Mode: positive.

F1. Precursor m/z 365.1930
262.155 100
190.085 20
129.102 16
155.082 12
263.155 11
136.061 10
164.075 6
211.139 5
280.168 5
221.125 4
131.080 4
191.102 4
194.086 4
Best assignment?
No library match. No formula scored well. Retention time: 3.1 min.

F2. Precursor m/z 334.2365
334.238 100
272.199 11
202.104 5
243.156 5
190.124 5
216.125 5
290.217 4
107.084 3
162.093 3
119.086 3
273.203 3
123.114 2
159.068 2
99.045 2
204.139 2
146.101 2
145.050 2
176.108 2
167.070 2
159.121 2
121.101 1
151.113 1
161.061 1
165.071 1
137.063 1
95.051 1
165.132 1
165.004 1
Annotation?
Tentative composition C20H32NO3+. Retention time: 4.0 min.

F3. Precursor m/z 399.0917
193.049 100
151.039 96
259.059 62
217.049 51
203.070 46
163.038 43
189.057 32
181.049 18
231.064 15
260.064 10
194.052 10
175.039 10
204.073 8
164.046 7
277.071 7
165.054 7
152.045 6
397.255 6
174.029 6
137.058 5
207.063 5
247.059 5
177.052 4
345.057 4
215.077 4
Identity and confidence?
Tentative composition C17H19O11+. Retention time: 4.1 min.
Assigned peaks: m/z 277.071 C14H13O6+ | m/z 259.059 C14H11O5+ | m/z 247.059 C13H11O5+ | m/z 231.064 C13H11O4+ | m/z 217.049 C12H9O4+ | m/z 203.070 C12H11O3+ | m/z 193.049 C10H9O4+ | m/z 181.049 C9H9O4+ | m/z 175.039 C10H7O3+ | m/z 165.054 C9H9O3+ | m/z 163.038 C9H7O3+ | m/z 151.039 C8H7O3+

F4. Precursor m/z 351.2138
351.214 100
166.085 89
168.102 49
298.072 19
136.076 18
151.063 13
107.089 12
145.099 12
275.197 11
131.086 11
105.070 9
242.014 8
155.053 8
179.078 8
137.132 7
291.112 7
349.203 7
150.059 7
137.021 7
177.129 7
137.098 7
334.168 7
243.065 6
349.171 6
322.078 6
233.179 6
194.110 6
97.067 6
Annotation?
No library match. No formula scored well. Fragments with one fitting formula: 137.132 C10H17+, 136.076 C8H10NO+, 131.086 C10H11+, 105.070 C8H9+. Often a marker: 136.076 (tyrosine immonium); isomers are possible. Retention time: 4.2 min.

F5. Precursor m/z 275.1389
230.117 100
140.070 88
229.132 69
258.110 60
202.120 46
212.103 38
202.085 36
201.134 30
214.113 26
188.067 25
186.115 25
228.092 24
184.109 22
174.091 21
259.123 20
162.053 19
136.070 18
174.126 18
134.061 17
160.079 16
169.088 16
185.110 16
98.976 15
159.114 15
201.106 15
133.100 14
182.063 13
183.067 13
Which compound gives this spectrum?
Ion C15H19N2O3+, likely [M+H]+ of C15H18N2O3; structure open. Retention time: 4.3 min.

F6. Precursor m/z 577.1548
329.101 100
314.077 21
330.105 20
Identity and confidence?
Ion C27H29O14+, likely [M+H]+ of C27H28O14; structure open. Retention time: 4.4 min.
Assigned peaks: m/z 329.101 C18H17O6+ | m/z 314.077 C17H14O6+•

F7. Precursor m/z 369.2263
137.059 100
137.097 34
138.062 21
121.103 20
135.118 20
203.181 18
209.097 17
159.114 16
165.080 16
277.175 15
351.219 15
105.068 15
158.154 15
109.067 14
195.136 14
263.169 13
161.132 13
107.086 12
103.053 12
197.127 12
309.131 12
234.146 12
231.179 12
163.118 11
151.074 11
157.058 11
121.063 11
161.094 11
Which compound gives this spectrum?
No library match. No formula scored well. Fragments with one fitting formula: 161.132 C12H17+, 158.154 C9H20NO+, 137.097 C9H13O+, 107.086 C8H11+. Retention time: 4.6 min.

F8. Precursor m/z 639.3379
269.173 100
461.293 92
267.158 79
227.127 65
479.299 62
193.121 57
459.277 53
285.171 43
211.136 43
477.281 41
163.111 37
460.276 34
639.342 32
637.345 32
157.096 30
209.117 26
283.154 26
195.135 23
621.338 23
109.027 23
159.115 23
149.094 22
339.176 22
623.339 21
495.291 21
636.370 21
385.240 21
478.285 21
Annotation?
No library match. No formula scored well. Precursor loses C6H12O6 to 459.277. Retention time: 4.9 min.

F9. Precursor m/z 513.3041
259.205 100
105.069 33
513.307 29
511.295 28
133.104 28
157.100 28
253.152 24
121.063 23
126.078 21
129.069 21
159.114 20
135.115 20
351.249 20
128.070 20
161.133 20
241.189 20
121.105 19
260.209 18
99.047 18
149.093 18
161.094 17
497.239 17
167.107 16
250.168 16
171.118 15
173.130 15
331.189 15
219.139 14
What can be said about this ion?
Tentative composition C27H45O9+. Much of the strong signal is not assigned to this ion. Retention time: 5.0 min.

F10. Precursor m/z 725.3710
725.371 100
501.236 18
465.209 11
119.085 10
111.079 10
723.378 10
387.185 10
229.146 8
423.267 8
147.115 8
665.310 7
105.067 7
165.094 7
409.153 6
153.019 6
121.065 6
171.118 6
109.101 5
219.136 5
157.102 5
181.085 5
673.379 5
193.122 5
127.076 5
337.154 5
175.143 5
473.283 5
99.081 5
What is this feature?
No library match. No formula scored well. Fragments with one fitting formula: 157.102 C12H13+, 119.085 C9H11+, 109.101 C8H13+, 99.081 C6H11O+. Retention time: 5.0 min.

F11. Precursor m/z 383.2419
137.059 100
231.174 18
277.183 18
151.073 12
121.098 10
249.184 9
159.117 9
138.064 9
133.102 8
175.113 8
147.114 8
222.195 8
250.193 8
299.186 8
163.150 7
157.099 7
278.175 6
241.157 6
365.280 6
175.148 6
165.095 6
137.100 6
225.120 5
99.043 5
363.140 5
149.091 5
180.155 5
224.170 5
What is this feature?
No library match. No formula scored well. Fragments with one fitting formula: 159.117 C12H15+, 149.091 C5H13N2O3+. Retention time: 5.2 min.

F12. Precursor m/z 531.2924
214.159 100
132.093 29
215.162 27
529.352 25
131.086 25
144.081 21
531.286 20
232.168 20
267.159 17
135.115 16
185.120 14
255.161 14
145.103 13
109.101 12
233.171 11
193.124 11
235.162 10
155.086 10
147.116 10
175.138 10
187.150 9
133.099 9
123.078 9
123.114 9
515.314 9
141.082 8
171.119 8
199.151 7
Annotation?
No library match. No formula scored well. Fragments with one fitting formula: 155.086 C12H11+, 147.116 C11H15+, 144.081 C10H10N+, 131.086 C10H11+, 109.101 C8H13+. Retention time: 5.3 min.

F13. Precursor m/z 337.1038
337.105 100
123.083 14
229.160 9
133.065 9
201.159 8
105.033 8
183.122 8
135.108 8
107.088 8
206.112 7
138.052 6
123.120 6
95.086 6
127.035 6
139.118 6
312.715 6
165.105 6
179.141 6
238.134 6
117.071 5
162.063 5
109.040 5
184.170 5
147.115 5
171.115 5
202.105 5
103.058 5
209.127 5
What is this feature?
Tentative composition C18H18NaO5+. Retention time: 5.6 min.

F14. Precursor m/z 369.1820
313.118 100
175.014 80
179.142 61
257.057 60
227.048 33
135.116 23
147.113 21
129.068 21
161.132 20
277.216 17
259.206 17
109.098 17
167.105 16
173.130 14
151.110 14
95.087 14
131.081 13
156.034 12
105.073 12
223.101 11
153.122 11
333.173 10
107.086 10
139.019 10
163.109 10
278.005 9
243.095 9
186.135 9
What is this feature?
Tentative composition C21H25N2O4+. Retention time: 5.8 min.
Assigned peaks: m/z 313.118 C17H17N2O4+ | m/z 257.057 C13H9N2O4+ | m/z 179.142 C12H19O+ | m/z 167.105 C10H15O2+ | m/z 161.132 C12H17+ | m/z 147.113 C6H15N2O2+ | m/z 135.116 C10H15+ | m/z 131.081 C5H11N2O2+ | m/z 107.086 C8H11+

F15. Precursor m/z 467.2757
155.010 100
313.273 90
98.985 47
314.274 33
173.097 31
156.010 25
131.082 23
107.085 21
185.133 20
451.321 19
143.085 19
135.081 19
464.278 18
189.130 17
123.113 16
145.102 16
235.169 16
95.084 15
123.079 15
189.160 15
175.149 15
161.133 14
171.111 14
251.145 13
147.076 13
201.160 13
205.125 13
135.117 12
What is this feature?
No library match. No formula scored well. Fragments with one fitting formula: 161.133 C12H17+, 147.076 C5H11N2O3+, 143.085 C11H11+, 135.117 C10H15+, 135.081 C9H11O+, 107.085 C8H11+. Retention time: 6.1 min.

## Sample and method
Organism: Acer (maple)
Mass spectrometer: maXis
Run details: material: maple leaves; method: maXis Q-TOF, C18, positive ESI; extract: DCM:MeOH 2:1
Title: 3DAtta texana fungus garden
